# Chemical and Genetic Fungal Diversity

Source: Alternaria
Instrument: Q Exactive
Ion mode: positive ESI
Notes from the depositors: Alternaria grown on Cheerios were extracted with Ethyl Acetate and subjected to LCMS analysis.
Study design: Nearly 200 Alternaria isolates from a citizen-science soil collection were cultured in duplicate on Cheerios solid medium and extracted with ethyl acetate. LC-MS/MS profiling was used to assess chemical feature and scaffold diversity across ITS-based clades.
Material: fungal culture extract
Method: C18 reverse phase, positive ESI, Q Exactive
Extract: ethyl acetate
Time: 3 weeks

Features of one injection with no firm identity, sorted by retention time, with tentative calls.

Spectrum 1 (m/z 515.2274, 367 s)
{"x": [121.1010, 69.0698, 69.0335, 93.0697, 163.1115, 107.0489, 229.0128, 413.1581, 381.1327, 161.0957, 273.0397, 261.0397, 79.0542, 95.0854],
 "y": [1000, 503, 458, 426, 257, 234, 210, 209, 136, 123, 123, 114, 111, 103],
 "ann": ["", "C5H9+", "C4H5O+", "C7H9+", "C11H15O+", "C7H7O+", "", "C23H25O7+", "C22H21O6+", "C11H13O+", "C14H9O6+", "C13H9O6+", "C6H7+", "C7H11+"]}
What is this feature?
Best ion formula, uncertain: C28H35O9+.

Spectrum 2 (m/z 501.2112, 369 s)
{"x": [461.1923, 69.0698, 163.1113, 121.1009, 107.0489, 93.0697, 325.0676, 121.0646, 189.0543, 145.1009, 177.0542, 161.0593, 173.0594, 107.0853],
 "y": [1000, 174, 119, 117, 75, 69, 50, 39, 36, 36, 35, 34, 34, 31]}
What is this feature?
Small ions: 163.1113 C11H15O+, 107.0489 C7H7O+, 93.0697 C7H9+, 69.0698 C5H9+.

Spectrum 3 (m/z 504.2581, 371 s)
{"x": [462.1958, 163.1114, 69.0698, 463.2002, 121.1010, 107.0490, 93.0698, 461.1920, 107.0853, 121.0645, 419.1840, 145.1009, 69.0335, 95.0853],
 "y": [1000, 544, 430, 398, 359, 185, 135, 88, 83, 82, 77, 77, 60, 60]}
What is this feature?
Small ions: 163.1114 C11H15O+, 145.1009 C11H13+, 121.0645 C8H9O+, 107.0853 C8H11+, 107.0490 C7H7O+, 95.0853 C7H11+, 93.0698 C7H9+, 69.0698 C5H9+, 69.0335 C4H5O+.

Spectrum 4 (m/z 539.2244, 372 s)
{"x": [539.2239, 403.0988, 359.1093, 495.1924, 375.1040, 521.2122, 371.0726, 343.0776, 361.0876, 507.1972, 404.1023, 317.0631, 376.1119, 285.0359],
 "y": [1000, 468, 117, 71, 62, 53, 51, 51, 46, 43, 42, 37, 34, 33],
 "ann": ["precursor", "C18H20NaO9+", "C17H20NaO7+", "", "C17H20NaO8+", "C28H34NaO8+", "C17H16NaO8+", "C16H16NaO7+", "C16H18NaO8+", "C27H32NaO8+", "", "C14H14NaO7+", "", "C13H10NaO6+"]}
What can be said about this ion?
Likely formula C28H36O9 ([M+Na]+, ion C28H36NaO9+). This ion alone may not settle the call.

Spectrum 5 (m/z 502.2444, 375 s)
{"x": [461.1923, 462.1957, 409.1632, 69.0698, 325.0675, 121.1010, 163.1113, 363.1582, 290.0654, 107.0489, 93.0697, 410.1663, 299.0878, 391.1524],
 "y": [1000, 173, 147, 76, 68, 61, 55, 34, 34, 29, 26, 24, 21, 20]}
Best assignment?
Small ions: 163.1113 C11H15O+, 69.0698 C5H9+.

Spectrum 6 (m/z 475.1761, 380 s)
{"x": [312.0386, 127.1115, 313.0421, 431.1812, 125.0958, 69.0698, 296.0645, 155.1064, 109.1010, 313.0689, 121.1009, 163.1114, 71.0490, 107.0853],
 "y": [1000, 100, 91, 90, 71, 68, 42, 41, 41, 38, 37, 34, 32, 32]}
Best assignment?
Small ions: 127.1115 C8H15O+, 125.0958 C8H13O+, 69.0698 C5H9+.

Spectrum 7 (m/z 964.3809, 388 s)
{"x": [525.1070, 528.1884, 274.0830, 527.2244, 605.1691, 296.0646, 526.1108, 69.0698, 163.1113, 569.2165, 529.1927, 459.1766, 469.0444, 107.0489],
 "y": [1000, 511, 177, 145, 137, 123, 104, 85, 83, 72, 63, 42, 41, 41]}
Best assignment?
Small ions: 163.1113 C11H15O+, 69.0698 C5H9+.

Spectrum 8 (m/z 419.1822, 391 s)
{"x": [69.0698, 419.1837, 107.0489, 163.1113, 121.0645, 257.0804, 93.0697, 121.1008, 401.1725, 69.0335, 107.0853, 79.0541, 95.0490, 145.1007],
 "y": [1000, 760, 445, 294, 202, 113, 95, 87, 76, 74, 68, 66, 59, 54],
 "ann": ["C5H9+", "precursor", "C7H7O+", "C11H15O+", "C8H9O+", "C15H13O4+", "C7H9+", "", "C24H26NaO4+", "C4H5O+", "C8H11+", "C6H7+", "C6H7O+", "C11H13+"]}
Best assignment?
Best ion formula, uncertain: C24H28NaO5+. This ion alone may not settle the call.

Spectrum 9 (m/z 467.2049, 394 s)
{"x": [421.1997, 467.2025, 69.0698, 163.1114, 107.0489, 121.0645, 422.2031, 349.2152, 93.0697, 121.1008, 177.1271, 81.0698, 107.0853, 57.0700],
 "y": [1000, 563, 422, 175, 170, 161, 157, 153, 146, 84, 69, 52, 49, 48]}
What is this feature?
Ranked ion formulas (unconfirmed): C27H31O7+, score 0.64; C19H35N2O9S+, score 0.35. If C27H31O7+: fragments: 421.1997 C26H29O5+, 349.2152 C24H29O2+, 177.1271 C12H17O+, 163.1114 C11H15O+, 121.0645 C8H9O+, 107.0853 C8H11+, 107.0489 C7H7O+, 93.0697 C7H9+, 81.0698 C6H9+, 69.0698 C5H9+, 57.0700 C4H9+. Losses from the precursor: CH2O2 to 421.1997.

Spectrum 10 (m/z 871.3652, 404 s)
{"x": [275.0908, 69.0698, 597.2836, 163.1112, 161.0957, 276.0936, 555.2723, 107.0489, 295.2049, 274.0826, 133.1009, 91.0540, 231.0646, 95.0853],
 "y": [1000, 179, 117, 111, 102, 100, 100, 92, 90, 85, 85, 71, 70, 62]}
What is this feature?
Small ions: 163.1112 C11H15O+, 133.1009 C10H13+, 107.0489 C7H7O+, 95.0853 C7H11+, 91.0540 C7H7+, 69.0698 C5H9+.

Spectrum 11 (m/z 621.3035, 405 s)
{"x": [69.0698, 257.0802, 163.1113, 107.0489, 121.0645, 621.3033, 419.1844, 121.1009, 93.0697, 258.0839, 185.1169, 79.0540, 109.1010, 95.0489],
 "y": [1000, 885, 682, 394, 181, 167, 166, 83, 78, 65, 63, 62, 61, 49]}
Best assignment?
Ranked ion formulas (unconfirmed): C36H45O9+, score 0.55. Top candidate: [M+H]+ of C36H44O9. If C36H45O9+: fragment formulas: 419.1844 C26H27O5+, 257.0802 C15H13O4+, 185.1169 C10H17O3+, 163.1113 C11H15O+, 121.0645 C8H9O+, 109.1010 C8H13+, 107.0489 C7H7O+, 95.0489 C6H7O+, 93.0697 C7H9+, 79.0540 C6H7+, 69.0698 C5H9+.

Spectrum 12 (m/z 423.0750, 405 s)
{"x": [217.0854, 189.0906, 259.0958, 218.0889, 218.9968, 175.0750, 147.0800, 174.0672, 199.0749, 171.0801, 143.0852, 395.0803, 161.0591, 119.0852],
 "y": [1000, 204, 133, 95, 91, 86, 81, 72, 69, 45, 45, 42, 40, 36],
 "ann": ["C13H13O3+", "C12H13O2+", "C15H15O4+", "", "C9H9Cl2O2+", "C11H11O2+", "C10H11O+", "", "C13H11O2+", "C12H11O+", "C11H11+", "C20H21Cl2O4+", "C10H9O2+", ""]}
Which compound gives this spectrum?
Likely formula C21H20Cl2O5 ([M+H]+, ion C21H21Cl2O5+).

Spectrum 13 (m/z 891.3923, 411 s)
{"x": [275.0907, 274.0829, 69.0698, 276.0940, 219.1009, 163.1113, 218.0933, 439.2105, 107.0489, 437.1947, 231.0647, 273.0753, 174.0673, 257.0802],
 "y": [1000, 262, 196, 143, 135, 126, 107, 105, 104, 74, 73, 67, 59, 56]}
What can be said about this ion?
Small ions: 163.1113 C11H15O+, 107.0489 C7H7O+, 69.0698 C5H9+.

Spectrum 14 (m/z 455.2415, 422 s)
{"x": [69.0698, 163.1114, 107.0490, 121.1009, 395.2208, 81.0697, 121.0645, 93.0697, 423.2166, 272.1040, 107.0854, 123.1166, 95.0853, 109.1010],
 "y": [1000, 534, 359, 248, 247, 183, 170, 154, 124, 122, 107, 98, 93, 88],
 "ann": ["C5H9+", "C11H15O+", "C7H7O+", "", "C25H31O4+", "C6H9+", "C8H9O+", "C7H9+", "C26H31O5+", "C16H16O4+•", "C8H11+", "C9H15+", "C7H11+", "C8H13+"]}
Annotation?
Best ion formula, uncertain: C27H35O6+.

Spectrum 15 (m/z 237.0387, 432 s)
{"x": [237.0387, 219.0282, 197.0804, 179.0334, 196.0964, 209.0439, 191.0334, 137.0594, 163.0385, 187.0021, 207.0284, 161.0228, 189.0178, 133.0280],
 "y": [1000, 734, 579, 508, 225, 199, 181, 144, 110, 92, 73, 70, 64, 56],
 "ann": ["precursor", "C11H7O5+", "", "C9H7O4+", "", "C10H9O5+", "C10H7O4+", "C8H9O2+", "C9H7O3+", "", "C10H7O5+", "C9H5O3+", "", "C8H5O2+"]}
Identity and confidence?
Likely formula C11H8O6 ([M+H]+, ion C11H9O6+).
